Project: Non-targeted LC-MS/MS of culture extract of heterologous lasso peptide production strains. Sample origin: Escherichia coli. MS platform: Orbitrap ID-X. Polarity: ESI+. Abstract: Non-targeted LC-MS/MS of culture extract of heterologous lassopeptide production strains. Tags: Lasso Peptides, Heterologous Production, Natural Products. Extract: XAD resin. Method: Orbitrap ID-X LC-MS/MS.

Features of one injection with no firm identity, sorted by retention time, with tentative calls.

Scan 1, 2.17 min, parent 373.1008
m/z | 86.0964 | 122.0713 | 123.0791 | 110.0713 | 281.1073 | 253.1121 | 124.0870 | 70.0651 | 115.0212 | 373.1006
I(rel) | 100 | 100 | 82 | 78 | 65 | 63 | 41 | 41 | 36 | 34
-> Ranked ion formulas (unconfirmed): C14H21N4O4S2+ 0.23. Fragments with one fitting formula: 124.0870 C6H10N3+, 122.0713 C6H8N3+, 110.0713 C5H8N3+, 86.0964 C5H12N+, 70.0651 C4H8N+.

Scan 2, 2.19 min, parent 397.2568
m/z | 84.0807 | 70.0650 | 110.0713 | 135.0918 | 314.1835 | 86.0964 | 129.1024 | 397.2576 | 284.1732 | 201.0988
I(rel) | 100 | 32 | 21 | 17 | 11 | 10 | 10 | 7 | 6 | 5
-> Best ion formula, uncertain: C18H33N6O4+. This spectrum alone may not be enough to confirm it.
Peaks: 397.2576 C18H33N6O4+ (precursor); 314.1835 C13H24N5O4+; 201.0988 C7H13N4O3+; 135.0918 C8H11N2+; 129.1024 C6H13N2O+; 110.0713 C5H8N3+; 86.0964 C5H12N+; 84.0807 C5H10N+; 70.0650 C4H8N+

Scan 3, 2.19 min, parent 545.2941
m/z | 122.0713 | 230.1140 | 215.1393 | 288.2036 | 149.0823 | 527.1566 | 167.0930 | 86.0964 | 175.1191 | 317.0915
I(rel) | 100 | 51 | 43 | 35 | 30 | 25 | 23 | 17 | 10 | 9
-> Ion C23H41N6O9+, likely [M+H]+ of C23H40N6O9; structure open. A better scan would help confirm this.
Peaks: 288.2036 C12H26N5O3+; 230.1140 C9H16N3O4+; 215.1393 C10H19N2O3+; 175.1191 C6H15N4O2+; 167.0930 C7H11N4O+; 149.0823 C7H9N4+; 122.0713 C6H8N3+; 86.0964 C5H12N+

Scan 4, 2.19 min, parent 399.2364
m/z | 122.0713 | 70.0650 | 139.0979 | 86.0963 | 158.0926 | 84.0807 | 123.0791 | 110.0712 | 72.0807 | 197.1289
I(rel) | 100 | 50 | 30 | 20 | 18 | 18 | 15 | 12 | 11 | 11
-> Best ion formula, uncertain: C17H31N6O5+. A better scan would help confirm this.
Peaks: 197.1289 C10H17N2O2+; 158.0926 C6H12N3O2+; 139.0979 C6H11N4+; 123.0791 C6H9N3+•; 122.0713 C6H8N3+; 110.0712 C5H8N3+; 86.0963 C5H12N+; 84.0807 C5H10N+; 72.0807 C4H10N+; 70.0650 C4H8N+
Chance of each structure for C17H30N6O5 [M+H]+: CC(C)CC(NC(=O)C1CCCN1)C(=O)NC(CC(N)=O)C(=O)NCC(N)=O (in silico) (11%); not listed (89%)

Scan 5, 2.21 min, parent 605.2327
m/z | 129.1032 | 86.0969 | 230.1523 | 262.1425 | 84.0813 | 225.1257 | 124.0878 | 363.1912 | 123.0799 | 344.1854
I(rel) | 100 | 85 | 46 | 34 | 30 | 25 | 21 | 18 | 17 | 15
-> Fragments with one fitting formula: 86.0969 C5H12N+, 84.0813 C5H10N+.

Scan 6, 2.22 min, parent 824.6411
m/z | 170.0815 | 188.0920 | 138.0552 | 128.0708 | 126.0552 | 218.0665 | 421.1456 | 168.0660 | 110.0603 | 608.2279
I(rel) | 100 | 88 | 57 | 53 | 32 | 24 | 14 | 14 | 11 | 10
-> Fragments with one fitting formula: 170.0815 C8H12NO3+, 168.0660 C8H10NO3+, 138.0552 C7H8NO2+, 128.0708 C6H10NO2+, 126.0552 C6H8NO2+, 110.0603 C6H8NO+.

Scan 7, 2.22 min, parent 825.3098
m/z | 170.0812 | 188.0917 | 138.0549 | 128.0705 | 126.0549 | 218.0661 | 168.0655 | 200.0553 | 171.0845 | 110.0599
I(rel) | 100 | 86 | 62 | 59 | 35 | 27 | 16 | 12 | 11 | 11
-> Fragments with one fitting formula: 170.0812 C8H12NO3+, 168.0655 C8H10NO3+, 138.0549 C7H8NO2+, 128.0705 C6H10NO2+, 126.0549 C6H8NO2+, 110.0599 C6H8NO+.

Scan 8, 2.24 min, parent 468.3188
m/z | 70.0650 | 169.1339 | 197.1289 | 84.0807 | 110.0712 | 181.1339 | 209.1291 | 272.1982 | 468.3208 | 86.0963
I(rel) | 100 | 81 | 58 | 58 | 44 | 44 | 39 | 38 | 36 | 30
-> Best ion formula, uncertain: C23H42N5O5+.
Peaks: 468.3208 C23H42N5O5+ (precursor); 209.1291 C11H17N2O2+; 197.1289 C10H17N2O2+; 181.1339 C10H17N2O+; 169.1339 C9H17N2O+; 110.0712 C5H8N3+; 86.0963 C5H12N+; 84.0807 C5H10N+; 70.0650 C4H8N+

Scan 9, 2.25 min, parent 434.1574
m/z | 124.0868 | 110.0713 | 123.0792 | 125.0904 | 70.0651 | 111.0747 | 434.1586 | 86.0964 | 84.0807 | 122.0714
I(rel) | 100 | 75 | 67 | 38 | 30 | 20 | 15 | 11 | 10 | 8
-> Fragments with one fitting formula: 124.0868 C6H10N3+, 122.0714 C6H8N3+, 110.0713 C5H8N3+, 86.0964 C5H12N+, 84.0807 C5H10N+, 70.0651 C4H8N+.

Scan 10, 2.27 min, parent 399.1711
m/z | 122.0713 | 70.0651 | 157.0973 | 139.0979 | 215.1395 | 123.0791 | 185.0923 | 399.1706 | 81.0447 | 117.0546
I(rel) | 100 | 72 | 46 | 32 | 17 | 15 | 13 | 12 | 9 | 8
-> Best ion formula, uncertain: C17H27N4O5S+. Another ion of the same compound would help confirm this.
Peaks: 399.1706 C17H27N4O5S+ (precursor); 215.1395 C10H19N2O3+; 185.0923 C8H13N2O3+; 157.0973 C7H13N2O2+; 139.0979 C6H11N4+; 123.0791 C6H9N3+•; 122.0713 C6H8N3+; 117.0546 C5H9O3+; 81.0447 C4H5N2+; 70.0651 C4H8N+

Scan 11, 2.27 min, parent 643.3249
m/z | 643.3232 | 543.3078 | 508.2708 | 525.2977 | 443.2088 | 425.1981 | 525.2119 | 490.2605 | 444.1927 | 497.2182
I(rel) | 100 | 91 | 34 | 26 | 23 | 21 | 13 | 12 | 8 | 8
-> No confident match or formula.

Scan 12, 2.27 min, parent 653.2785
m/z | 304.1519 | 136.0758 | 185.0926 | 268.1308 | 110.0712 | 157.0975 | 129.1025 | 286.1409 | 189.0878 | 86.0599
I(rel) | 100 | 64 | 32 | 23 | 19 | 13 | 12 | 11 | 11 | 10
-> Fragments with one fitting formula: 157.0975 C7H13N2O2+, 136.0758 C8H10NO+, 129.1025 C6H13N2O+, 110.0712 C5H8N3+, 86.0599 C4H8NO+.

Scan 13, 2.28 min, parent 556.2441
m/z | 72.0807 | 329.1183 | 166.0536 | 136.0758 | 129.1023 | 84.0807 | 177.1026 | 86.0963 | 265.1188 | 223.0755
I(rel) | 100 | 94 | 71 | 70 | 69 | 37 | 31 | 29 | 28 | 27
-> Fragments with one fitting formula: 136.0758 C8H10NO+, 129.1023 C6H13N2O+, 86.0963 C5H12N+, 84.0807 C5H10N+, 72.0807 C4H10N+.

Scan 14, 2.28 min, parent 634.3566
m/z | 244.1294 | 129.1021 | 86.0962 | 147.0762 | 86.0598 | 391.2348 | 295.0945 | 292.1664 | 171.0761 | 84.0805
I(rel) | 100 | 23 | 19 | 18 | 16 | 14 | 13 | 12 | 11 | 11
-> Ion C30H48N7O8+, likely [M+H]+ of C30H47N7O8; structure open. Class: Carboxylic acids and derivatives.
Peaks: 391.2348 C20H31N4O4+; 295.0945 C14H11N6O2+; 292.1664 C15H22N3O3+; 244.1294 C10H18N3O4+; 171.0761 C7H11N2O3+; 147.0762 C5H11N2O3+; 129.1021 C6H13N2O+; 86.0962 C5H12N+; 86.0598 C4H8NO+; 84.0805 C5H10N+
Chance of each structure for C30H47N7O8 [M+H]+: CC(C)C(NC(=O)C(CCCCN)NC(=O)C(N)Cc1ccc(O)cc1)C(=O)N1CCCC1C(=O)NC(CCC(N)=O)C(=O)O (in silico) (21%); CC(C)C(NC(=O)C(Cc1ccc(O)cc1)NC(=O)C(N)CCCCN)C(=O)N1CCCC1C(=O)NC(CCC(N)=O)C(=O)O (in silico) (4%); not listed (75%)

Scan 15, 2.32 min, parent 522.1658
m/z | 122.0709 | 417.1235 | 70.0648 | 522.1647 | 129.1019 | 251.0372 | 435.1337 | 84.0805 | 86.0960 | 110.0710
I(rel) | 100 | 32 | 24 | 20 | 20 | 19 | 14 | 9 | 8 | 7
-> Fragments with one fitting formula: 122.0709 C6H8N3+, 110.0710 C5H8N3+, 86.0960 C5H12N+, 84.0805 C5H10N+, 70.0648 C4H8N+.

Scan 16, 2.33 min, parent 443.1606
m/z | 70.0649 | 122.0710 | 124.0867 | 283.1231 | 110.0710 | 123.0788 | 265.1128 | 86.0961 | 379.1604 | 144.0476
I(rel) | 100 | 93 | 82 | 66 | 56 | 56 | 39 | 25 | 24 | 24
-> Ion C18H27N4O7S+, likely [M+H]+ of C18H26N4O7S; structure open.
Peaks: 379.1604 C17H23N4O6+; 283.1231 C12H19N4O2S+; 265.1128 C12H17N4OS+; 144.0476 C6H10NOS+; 124.0867 C6H10N3+; 123.0788 C6H9N3+•; 122.0710 C6H8N3+; 110.0710 C5H8N3+; 86.0961 C5H12N+; 70.0649 C4H8N+

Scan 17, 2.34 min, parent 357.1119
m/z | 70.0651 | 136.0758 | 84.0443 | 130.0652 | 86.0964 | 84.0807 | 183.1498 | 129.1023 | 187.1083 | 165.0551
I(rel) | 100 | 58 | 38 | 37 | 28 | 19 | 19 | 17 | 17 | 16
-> Ranked ion formulas (unconfirmed): C15H21N2O6S+ 0.70. The first would be C15H20N2O6S as [M+H]+. Assuming C15H21N2O6S+: main product ions: 187.1083 C8H15N2O3+, 165.0551 C9H9O3+, 136.0758 C8H10NO+, 130.0652 C9H8N+, 129.1023 C6H13N2O+, 86.0964 C5H12N+, 84.0807 C5H10N+, 84.0443 C4H6NO+, 70.0651 C4H8N+.

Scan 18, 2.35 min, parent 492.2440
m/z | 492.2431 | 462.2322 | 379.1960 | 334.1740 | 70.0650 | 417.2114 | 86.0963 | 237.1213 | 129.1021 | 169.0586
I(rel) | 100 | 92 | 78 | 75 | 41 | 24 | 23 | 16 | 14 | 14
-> Mass differences fit CH2O to 462.2322, C2H5NO2 to 417.2114. Fragments with one fitting formula: 129.1021 C6H13N2O+, 86.0963 C5H12N+, 70.0650 C4H8N+.

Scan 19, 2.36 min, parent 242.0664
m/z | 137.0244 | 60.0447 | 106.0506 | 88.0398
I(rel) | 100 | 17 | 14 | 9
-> Tentatively N-(2,3-Dihydroxybenzoyl)-serine, O=C(NC(CO)C(=O)O)c1cccc(O)c1O (C10H11NO6, [M+H]+). Class: Carboxylic acids and derivatives.
Peaks: 137.0244 C7H5O3+; 106.0506 C3H8NO3+; 88.0398 C3H6NO2+; 60.0447 C2H6NO+
Chance of each structure for C10H11NO6 [M+H]+: N-(2,3-Dihydroxybenzoyl)-serine, O=C(NC(CO)C(=O)O)c1cccc(O)c1O (52%); 2-[(2,4-dihydroxybenzoyl)amino]-3-hydroxypropanoic acid, O=C(NC(CO)C(=O)O)c1ccc(O)cc1O (14%); 2-[(2,6-dihydroxybenzoyl)amino]-3-hydroxypropanoic acid, O=C(NC(CO)C(=O)O)c1c(O)cccc1O (7%); not listed (27%)

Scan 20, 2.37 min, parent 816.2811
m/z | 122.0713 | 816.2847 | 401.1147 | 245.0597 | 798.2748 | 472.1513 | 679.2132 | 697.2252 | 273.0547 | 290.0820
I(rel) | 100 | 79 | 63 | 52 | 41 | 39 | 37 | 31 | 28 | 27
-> Fragments with one fitting formula: 122.0713 C6H8N3+.

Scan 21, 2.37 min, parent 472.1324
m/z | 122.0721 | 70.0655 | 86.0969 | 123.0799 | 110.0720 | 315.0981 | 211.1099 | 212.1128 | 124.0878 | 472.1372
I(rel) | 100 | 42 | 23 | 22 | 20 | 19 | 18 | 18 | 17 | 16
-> Fragments with one fitting formula: 86.0969 C5H12N+, 70.0655 C4H8N+.

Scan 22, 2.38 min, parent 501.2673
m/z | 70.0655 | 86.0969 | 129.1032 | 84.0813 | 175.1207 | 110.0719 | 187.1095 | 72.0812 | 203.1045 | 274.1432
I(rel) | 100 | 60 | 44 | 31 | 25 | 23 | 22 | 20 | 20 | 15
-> Ion C21H37N6O8+, likely [M+H]+ of C21H36N6O8; structure open. A better scan would help confirm this.
Peaks: 274.1432 C16H20NO3+; 203.1045 C9H11N6+; 129.1032 C6H13N2O+; 110.0719 C5H8N3+; 86.0969 C5H12N+; 84.0813 C5H10N+; 72.0812 C4H10N+; 70.0655 C4H8N+

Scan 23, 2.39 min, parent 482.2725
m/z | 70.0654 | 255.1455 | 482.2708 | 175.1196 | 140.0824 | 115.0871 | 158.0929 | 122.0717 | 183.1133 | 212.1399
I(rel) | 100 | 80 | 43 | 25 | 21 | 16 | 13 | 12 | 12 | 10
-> Ion C21H36N7O6+, likely [M+H]+ of C21H35N7O6; structure open. Class: Polypeptides.
Peaks: 482.2708 C21H36N7O6+ (precursor); 255.1455 C11H19N4O3+; 212.1399 C10H18N3O2+; 183.1133 C9H15N2O2+; 175.1196 C6H15N4O2+; 158.0929 C6H12N3O2+; 140.0824 C6H10N3O+; 122.0717 C6H8N3+; 115.0871 C5H11N2O+; 70.0654 C4H8N+

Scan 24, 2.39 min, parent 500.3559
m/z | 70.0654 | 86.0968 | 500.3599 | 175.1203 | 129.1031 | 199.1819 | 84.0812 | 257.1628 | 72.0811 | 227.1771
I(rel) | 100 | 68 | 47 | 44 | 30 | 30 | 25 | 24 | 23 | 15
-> Ion C23H46N7O5+, likely [M+H]+ of C23H45N7O5; structure open. Class: Polypeptides.
Peaks: 500.3599 C23H46N7O5+ (precursor); 129.1031 C6H13N2O+; 86.0968 C5H12N+; 84.0812 C5H10N+; 72.0811 C4H10N+; 70.0654 C4H8N+

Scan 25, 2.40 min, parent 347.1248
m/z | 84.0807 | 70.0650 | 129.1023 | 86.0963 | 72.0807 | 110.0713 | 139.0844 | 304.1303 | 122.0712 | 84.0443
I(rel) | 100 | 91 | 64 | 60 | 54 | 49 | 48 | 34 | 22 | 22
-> Fragments with one fitting formula: 129.1023 C6H13N2O+, 122.0712 C6H8N3+, 110.0713 C5H8N3+, 86.0963 C5H12N+, 84.0807 C5H10N+, 84.0443 C4H6NO+, 72.0807 C4H10N+, 70.0650 C4H8N+.

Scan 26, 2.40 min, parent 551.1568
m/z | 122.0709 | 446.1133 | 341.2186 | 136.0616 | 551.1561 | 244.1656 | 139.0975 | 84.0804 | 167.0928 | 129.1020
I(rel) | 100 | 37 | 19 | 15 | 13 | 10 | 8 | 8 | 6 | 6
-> Fragments with one fitting formula: 167.0928 C7H11N4O+, 139.0975 C6H11N4+, 122.0709 C6H8N3+, 84.0804 C5H10N+.

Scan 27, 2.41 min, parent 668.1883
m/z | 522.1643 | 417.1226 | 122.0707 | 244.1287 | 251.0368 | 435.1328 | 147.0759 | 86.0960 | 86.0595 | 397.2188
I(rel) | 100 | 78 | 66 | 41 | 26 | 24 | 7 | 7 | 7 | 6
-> Fragments with one fitting formula: 147.0759 C5H11N2O3+, 122.0707 C6H8N3+, 86.0960 C5H12N+, 86.0595 C4H8NO+.

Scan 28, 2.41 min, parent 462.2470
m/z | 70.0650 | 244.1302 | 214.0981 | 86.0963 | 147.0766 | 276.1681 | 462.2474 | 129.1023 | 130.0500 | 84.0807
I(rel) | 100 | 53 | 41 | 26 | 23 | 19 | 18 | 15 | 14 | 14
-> Fragments with one fitting formula: 147.0766 C5H11N2O3+, 130.0500 C5H8NO3+, 129.1023 C6H13N2O+, 86.0963 C5H12N+, 84.0807 C5H10N+, 70.0650 C4H8N+.

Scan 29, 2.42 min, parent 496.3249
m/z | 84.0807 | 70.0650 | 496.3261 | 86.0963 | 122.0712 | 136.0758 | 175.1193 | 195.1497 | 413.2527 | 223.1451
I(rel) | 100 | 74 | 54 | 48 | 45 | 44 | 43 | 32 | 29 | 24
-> Ranked ion formulas (unconfirmed): C23H42N7O5+ 0.15. Fragments with one fitting formula: 136.0758 C8H10NO+, 122.0712 C6H8N3+, 86.0963 C5H12N+, 84.0807 C5H10N+, 70.0650 C4H8N+.

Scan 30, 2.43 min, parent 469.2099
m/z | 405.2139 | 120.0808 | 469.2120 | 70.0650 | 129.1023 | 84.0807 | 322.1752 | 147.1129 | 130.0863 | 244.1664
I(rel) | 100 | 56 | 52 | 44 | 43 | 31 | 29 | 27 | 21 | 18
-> Ion C19H34N4NaO6S+, likely [M+Na]+ of C19H34N4O6S; structure open. Another ion of the same compound would help confirm this.
Peaks: 469.2120 C19H34N4NaO6S+ (precursor); 147.1129 C6H15N2O2+; 130.0863 C6H12NO2+; 129.1023 C6H13N2O+; 120.0808 C8H10N+; 84.0807 C5H10N+; 70.0650 C4H8N+

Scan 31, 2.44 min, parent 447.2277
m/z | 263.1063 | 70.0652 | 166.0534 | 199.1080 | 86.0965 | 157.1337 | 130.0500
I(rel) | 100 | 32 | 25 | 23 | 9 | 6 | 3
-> Likely magnesium adduct ion: MgC15H36N4O8Na+.

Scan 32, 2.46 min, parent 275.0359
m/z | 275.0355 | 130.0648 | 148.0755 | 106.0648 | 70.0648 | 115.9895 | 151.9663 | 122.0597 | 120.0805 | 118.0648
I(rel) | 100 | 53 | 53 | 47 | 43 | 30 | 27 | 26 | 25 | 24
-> Best ion formula, uncertain: C11H13Cl2N2O2+. Another ion of the same compound would help confirm this.
Peaks: 275.0355 C11H13Cl2N2O2+ (precursor); 151.9663 C4H4Cl2NO+; 148.0755 C9H10NO+; 130.0648 C9H8N+; 122.0597 C7H8NO+; 120.0805 C8H10N+; 118.0648 C8H8N+; 115.9895 C4H3ClNO+; 106.0648 C7H8N+; 70.0648 C4H8N+

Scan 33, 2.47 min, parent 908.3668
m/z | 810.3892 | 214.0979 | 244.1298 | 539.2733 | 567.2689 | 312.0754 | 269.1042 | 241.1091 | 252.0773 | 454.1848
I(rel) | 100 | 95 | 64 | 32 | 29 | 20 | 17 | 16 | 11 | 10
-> Mass differences fit H3PO4 to 810.3892.

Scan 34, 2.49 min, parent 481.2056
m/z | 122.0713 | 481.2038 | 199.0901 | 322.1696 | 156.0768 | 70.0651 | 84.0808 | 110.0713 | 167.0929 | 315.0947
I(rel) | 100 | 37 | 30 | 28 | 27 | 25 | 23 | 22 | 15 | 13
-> Fragments with one fitting formula: 167.0929 C7H11N4O+, 156.0768 C6H10N3O2+, 122.0713 C6H8N3+, 110.0713 C5H8N3+, 84.0808 C5H10N+, 70.0651 C4H8N+.
